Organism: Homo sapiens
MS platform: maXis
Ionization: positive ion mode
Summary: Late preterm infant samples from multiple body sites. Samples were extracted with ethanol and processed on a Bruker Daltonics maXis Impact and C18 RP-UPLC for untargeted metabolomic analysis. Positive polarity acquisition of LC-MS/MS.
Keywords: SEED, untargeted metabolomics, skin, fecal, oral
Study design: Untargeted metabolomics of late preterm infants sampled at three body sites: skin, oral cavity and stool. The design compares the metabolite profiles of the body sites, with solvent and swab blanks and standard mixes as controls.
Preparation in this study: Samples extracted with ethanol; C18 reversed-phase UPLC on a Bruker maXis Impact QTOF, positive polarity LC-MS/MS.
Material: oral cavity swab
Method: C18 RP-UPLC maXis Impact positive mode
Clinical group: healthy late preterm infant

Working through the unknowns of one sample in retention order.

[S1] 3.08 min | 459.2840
89.062; 8623 / 131.076; 706 / 133.086; 10000 [C6H13O3+ (*CCOCCOCCO)] / 149.061; 1284 [C9H9O2+] / 177.114; 2173 [C8H17O4+ (*CCOCCOCCOCCO)] / 181.050; 912 [C9H9O4+] / 233.074; 1034 / 235.087; 1656 / 247.091; 723 / 281.110; 1028
Annotation: [M+H]+ of C20H42O11, probably decaethylene glycol, OCCOCCOCCOCCOCCOCCOCCOCCOCCOCCO. This scan alone may not settle the call.
Structure candidates for C20H42O11 [M+H]+, most likely first: 74% decaethylene glycol, OCCOCCOCCOCCOCCOCCOCCOCCOCCOCCO; 26% other

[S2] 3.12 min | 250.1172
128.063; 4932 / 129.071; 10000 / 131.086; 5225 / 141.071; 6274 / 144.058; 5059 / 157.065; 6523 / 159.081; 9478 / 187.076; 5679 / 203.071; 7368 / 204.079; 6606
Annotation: Ion formula probably C14H17O4+. The selected precursor is its M+1 isotope peak.

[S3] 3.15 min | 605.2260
163.076; 677 [C10H11O2+] / 249.114; 909 [C14H17O4+] / 267.158; 665 / 291.122; 4998 / 292.129; 826 / 293.136; 939 / 337.106; 1882 [C18H18NaO5+] / 365.139; 3237 / 445.186; 806 / 605.227; 10000 [C28H38NaO13+ (precursor)]
Annotation: [M+Na]+ of C28H38O13; probably Lyoniresinol 9'-glucoside, COc1cc(C2c3c(cc(OC)c(O)c3OC)CC(CO)C2COC2OC(CO)C(O)C(O)C2O)cc(OC)c1O or a near isomer. Class: Lignan glycosides.
Structure candidates for C28H38O13 [M+Na]+, most likely first: 72% Lyoniresinol 9'-glucoside, COc1cc(C2c3c(cc(OC)c(O)c3OC)CC(CO)C2COC2OC(CO)C(O)C(O)C2O)cc(OC)c1O; 3% Lyoniresinol 9-glucoside, COc1cc(C2c3c(cc(OC)c(O)c3OC)CC(COC3OC(CO)C(O)C(O)C3O)C2CO)cc(OC)c1O; 25% other

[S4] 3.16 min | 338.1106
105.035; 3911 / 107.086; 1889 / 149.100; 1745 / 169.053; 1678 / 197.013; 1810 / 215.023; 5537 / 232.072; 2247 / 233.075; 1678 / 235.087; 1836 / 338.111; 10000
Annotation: Ion formula probably C18H18NaO5+. The selected precursor is its M+1 isotope peak.

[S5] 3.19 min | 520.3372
89.061; 7500 [C4H9O2+ (*CCOCCO)] / 131.072; 746 [C6H11O3+] / 133.087; 10000 [C6H13O3+ (*CCOCCOCCO)] / 177.113; 4446 [C8H17O4+ (*CCOCCOCCOCCO)] / 221.138; 754 [C10H21O5+ (*CCOCCOCCOCCOCCO)] / 267.159; 1014 [C15H23O4+] / 291.122; 817 / 337.106; 1831 / 503.310; 1702 [C22H47O12+ (loss of NH3)] / 517.228; 784
Annotation: [M+NH4]+ of C22H46O12, probably undecaethylene glycol, OCCOCCOCCOCCOCCOCCOCCOCCOCCOCCOCCO.
Structure candidates for C22H46O12 [M+NH4]+, most likely first: 82% undecaethylene glycol, OCCOCCOCCOCCOCCOCCOCCOCCOCCOCCOCCO; 18% other

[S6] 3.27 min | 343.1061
105.035; 2255 [C7H5O+] / 140.048; 1107 / 153.057; 585 [C8H9O3+] / 163.077; 2429 [C10H11O2+] / 171.067; 616 [C8H11O4+] / 181.051; 10000 [C9H9O4+] / 182.055; 928
Annotation: [M+H-H2O]+ of C15H20O10; a weak lead is COc1cc(C(=O)OCC2OC(O)C(O)C(O)C2O)cc(OC)c1O or something close to it.
Structure candidates for C15H20O10 [M+H-H2O]+, most likely first: 30% COc1cc(C(=O)OCC2OC(O)C(O)C(O)C2O)cc(OC)c1O; 8% Benzoic acid + 1O, 2MeO, O-Hex, COc1cc(C(=O)OC2OC(CO)C(O)C(O)C2O)cc(OC)c1O; 5% COc1cc(C(=O)OC2C(O)OC(CO)C(O)C2O)cc(OC)c1O; 4% COc1cc(C(=O)OC2C(O)C(O)OC(CO)C2O)cc(OC)c1O (in silico); 53% other

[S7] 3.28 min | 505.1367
162.028; 497 / 181.052; 3921 [C9H9O4+] / 182.055; 840 / 220.035; 539 / 265.142; 641 / 267.157; 1109 / 291.044; 582 / 337.110; 502 / 365.089; 598 / 505.136; 10000 [C22H26NaO12+ (precursor)]
Annotation: [M+Na]+ of C22H26O12; a weak lead is 4-Hydroxy-2-methoxyphenol 1-O-(6-O-syringoyl)glucoside, COc1cc(O)ccc1OC1OC(COC(=O)c2cc(OC)c(O)c(OC)c2)C(O)C(O)C1O or something close to it. This scan alone may not settle the call.
Structure candidates for C22H26O12 [M+Na]+, most likely first: 22% COc1cc(OC2OC(COC(=O)c3cc(OC)c(O)c(OC)c3)C(O)C(O)C2O)ccc1O; 20% 4-Hydroxy-2-methoxyphenol 1-O-(6-O-syringoyl)glucoside, COc1cc(O)ccc1OC1OC(COC(=O)c2cc(OC)c(O)c(OC)c2)C(O)C(O)C1O; 58% other

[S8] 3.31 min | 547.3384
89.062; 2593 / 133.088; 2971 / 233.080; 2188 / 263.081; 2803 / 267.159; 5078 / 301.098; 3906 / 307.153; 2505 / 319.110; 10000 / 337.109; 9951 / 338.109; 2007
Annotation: Ion formula probably C24H51O13+. This scan alone may not settle the call. Much of the strong signal is not assigned to this ion.

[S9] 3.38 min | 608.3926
89.062; 2239 / 133.088; 3643 [C6H13O3+ (*CCOCCOCCO)] / 177.114; 1846 [C8H17O4+ (*CCOCCOCCOCCO)] / 221.140; 482 [C10H21O5+ (*CCOCCOCCOCCOCCO)] / 267.159; 10000 [C15H23O4+] / 268.161; 1300 / 365.140; 1602 / 367.176; 421 / 591.361; 712 [C26H55O14+ (loss of NH3)]
Annotation: [M+NH4]+ of C26H54O14, probably HO-PEG13-OH, OCCOCCOCCOCCOCCOCCOCCOCCOCCOCCOCCOCCOCCO. This scan alone may not settle the call.
Structure candidates for C26H54O14 [M+NH4]+, most likely first: 83% HO-PEG13-OH, OCCOCCOCCOCCOCCOCCOCCOCCOCCOCCOCCOCCOCCO; 17% other

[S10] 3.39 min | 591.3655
89.062; 7134 [C4H9O2+] / 133.088; 10000 [C6H13O3+] / 177.115; 2046 / 267.160; 5356 [C15H23O4+] / 275.091; 3284 [C15H15O5+] / 301.133; 1443 / 337.108; 2065 / 346.120; 1783 / 349.164; 1425 / 351.185; 1758
Annotation: [M+H]+ of C26H54O14; best candidate, uncertain: HO-PEG13-OH, OCCOCCOCCOCCOCCOCCOCCOCCOCCOCCOCCOCCOCCO. This scan alone may not settle the call.
Structure candidates for C26H54O14 [M+H]+, most likely first: 67% HO-PEG13-OH, OCCOCCOCCOCCOCCOCCOCCOCCOCCOCCOCCOCCOCCO; 33% other

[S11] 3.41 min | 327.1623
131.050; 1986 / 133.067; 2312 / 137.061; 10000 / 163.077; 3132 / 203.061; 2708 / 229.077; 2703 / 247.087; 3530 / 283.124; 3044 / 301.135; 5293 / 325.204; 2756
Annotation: Ion formula C20H23O4+; adduct and structure open. Much of the strong signal is not assigned to this ion.

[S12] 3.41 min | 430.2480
99.046; 596 [C5H7O2+] / 102.093; 600 [C5H12NO+] / 115.041; 1201 [C5H7O3+ (*C(=O)CCC(=O)OC)] / 123.119; 1987 [C9H15+] / 159.067; 2930 [C7H11O4+ (*CCOC(=O)CCC(=O)OC)] / 181.051; 683 [C9H9O4+] / 216.125; 10000 [C10H18NO4+] / 217.129; 1250 / 242.142; 737 [C12H20NO4+] / 430.248; 1093 [C21H36NO8+ (precursor)]
Annotation: [M+H]+ of C21H35NO8, probably COC(=O)CCC(=O)OCCN1C(C)(C)CC(OC(=O)CCC(=O)OC)CC1(C)C. Class: Carboxylic acids and derivatives.
Structure candidates for C21H35NO8 [M+H]+, most likely first: 77% COC(=O)CCC(=O)OCCN1C(C)(C)CC(OC(=O)CCC(=O)OC)CC1(C)C; 23% other

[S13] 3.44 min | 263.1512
79.058; 1425 / 81.072; 1418 [C6H9+] / 83.089; 3564 / 97.103; 5708 / 107.089; 2563 / 125.097; 10000 [C8H13O+] / 135.081; 2418 [C9H11O+] / 171.105; 2357 / 189.114; 2534 [C9H17O4+ (loss of C3H6O2)] / 227.131; 2498
Annotation: Likely the lipid MG 9:1;O2 (C12H22O6, [M+H]+). This scan alone may not settle the call.

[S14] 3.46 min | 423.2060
161.062; 599 [C10H9O2+] / 163.077; 657 [C10H11O2+] / 167.072; 10000 [C9H11O3+] / 168.076; 1019 / 193.088; 1013 [C11H13O3+]
Annotation: [M+H]+ of C22H30O8; best candidate, uncertain: 5,5'-Dimethoxysecoisolariciresinol, COc1cc(CC(CO)C(CO)Cc2cc(OC)c(O)c(OC)c2)cc(OC)c1O. This scan alone may not settle the call.
Structure candidates for C22H30O8 [M+H]+, most likely first: 52% 5,5'-Dimethoxysecoisolariciresinol, COc1cc(CC(CO)C(CO)Cc2cc(OC)c(O)c(OC)c2)cc(OC)c1O; 3% COc1cc(CC(O)C(O)CC(O)CCc2cc(OC)c(O)c(OC)c2)ccc1O; 45% other

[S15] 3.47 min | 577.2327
167.074; 493 / 261.112; 482 / 263.127; 465 / 265.143; 1272 / 267.162; 1172 [C15H23O4+] / 307.157; 568 [C17H23O5+] / 337.108; 2949 / 338.113; 600 / 365.139; 1191 / 577.233; 10000 [C27H38NaO12+ (precursor)]
Annotation: C27H38NaO12+; most likely C27H38O12 as [M+Na]+. No structure assigned. This ion alone may not settle the call.

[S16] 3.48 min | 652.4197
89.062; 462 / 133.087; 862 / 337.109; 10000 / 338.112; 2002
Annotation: Ion formula probably C28H62NO15+.

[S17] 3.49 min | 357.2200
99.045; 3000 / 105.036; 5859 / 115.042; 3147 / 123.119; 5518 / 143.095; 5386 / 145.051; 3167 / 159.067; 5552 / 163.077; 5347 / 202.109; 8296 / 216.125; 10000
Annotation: Small ions: 123.119 C9H15+.

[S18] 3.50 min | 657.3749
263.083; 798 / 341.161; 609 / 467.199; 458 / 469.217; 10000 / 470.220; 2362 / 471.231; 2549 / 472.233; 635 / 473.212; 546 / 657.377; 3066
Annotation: Ion formula probably C28H58NaO15+. This ion alone may not settle the call.

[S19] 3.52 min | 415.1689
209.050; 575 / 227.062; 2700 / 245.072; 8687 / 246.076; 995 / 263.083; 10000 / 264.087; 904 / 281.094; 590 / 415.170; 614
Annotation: Formula candidates: C22H27N2O4S+, score 0.49.

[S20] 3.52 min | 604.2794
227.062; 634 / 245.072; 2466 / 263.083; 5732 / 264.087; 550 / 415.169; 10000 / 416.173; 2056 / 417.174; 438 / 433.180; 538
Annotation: C30H39N5NaO7+; most likely C30H39N5O7 as [M+Na]+. No structure assigned. This ion alone may not settle the call.

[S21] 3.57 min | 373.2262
109.103; 5835 [C8H13+] / 119.087; 1639 [C9H11+] / 133.101; 2427 [C10H13+] / 135.118; 10000 [C10H15+] / 137.098; 3025 [C9H13O+] / 149.061; 2430 [C9H9O2+] / 151.149; 3083 [C11H19+] / 175.150; 3774 [C13H19+] / 193.161; 5532 [C13H21O+] / 211.171; 6143 [C13H23O2+]
Annotation: [M+H]+ of C19H32O7; a weak lead is CC1=C(CCC(C)OC2OC(CO)C(O)C(O)C2O)C(C)(C)CC(=O)C1 or something close to it. This scan alone may not settle the call.
Structure candidates for C19H32O7 [M+H]+, most likely first: 50% CC1=C(CCC(C)OC2OC(CO)C(O)C(O)C2O)C(C)(C)CC(=O)C1; 50% other

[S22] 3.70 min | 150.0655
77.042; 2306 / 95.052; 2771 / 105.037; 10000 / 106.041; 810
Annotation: Ion formula probably C7H8N3O+. This scan alone may not settle the call. Much of the strong signal is not assigned to this ion.

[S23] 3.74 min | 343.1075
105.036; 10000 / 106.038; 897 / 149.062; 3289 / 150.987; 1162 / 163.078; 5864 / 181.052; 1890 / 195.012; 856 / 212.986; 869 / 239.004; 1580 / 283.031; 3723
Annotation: Precursor loses C6H10O5 to 181.052. Formula candidates: C12H24ClN2O5S+, score 0.23; C10H23N4O5S2+, score 0.19.

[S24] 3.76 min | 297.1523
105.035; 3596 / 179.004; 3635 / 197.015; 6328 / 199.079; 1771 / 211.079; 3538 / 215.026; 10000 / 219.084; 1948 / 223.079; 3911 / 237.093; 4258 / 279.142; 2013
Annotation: Ion formula probably C19H21O3+. This scan alone may not settle the call. Much of the strong signal is not assigned to this ion.

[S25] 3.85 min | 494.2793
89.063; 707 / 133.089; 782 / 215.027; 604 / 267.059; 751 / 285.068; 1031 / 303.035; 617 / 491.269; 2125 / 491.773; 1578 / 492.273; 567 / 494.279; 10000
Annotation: Ion formula probably C24H41NNaO8+. This ion alone may not settle the call.

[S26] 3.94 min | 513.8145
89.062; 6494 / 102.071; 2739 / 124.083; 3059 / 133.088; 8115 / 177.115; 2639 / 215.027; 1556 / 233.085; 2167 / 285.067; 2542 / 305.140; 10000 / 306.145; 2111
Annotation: Small ions: 89.062 C4H9O2+.

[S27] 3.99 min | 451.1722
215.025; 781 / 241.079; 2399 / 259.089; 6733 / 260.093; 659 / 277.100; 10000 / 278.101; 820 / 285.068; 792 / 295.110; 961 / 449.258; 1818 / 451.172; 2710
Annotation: Ion formula probably C21H32NaO7S+. This ion alone may not settle the call. Much of the strong signal is not assigned to this ion.

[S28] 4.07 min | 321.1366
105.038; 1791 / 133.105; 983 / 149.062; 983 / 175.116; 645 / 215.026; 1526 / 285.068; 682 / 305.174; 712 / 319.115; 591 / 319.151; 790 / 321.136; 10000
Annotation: Ion formula probably C17H21O6+. This scan alone may not settle the call.

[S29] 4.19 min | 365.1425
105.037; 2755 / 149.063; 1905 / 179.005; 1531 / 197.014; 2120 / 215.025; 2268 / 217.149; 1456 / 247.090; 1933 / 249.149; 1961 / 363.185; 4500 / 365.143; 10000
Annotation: Not annotated.

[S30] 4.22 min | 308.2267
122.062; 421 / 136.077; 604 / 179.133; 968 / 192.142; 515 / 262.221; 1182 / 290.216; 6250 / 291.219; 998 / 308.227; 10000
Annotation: Precursor loses H2O to 290.216, CH2O2 to 262.221.

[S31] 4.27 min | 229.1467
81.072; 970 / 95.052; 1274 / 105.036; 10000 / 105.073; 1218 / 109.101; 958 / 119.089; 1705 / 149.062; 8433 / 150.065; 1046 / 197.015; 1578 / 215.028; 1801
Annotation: Small ions: 81.072 C6H9+.

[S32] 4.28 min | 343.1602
97.067; 492 / 105.036; 9556 [C4H6FO2+] / 106.041; 564 / 109.066; 470 / 123.082; 782 / 135.082; 763 / 155.109; 601 [C9H15O2+] / 163.078; 10000 / 164.081; 1196 / 293.216; 431
Annotation: Ion formula probably C18H20FN4O2+. This scan alone may not settle the call.

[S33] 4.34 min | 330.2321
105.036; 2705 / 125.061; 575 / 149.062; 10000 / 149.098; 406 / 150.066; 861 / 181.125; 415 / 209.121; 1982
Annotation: Ion formula probably C17H32NO5+. This scan alone may not settle the call. Much of the strong signal is not assigned to this ion.

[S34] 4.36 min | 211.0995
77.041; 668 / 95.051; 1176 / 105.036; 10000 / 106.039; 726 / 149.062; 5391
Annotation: Small ions: 95.051 C6H7O+. Formula candidates: C8H19O4S+, score 0.30.
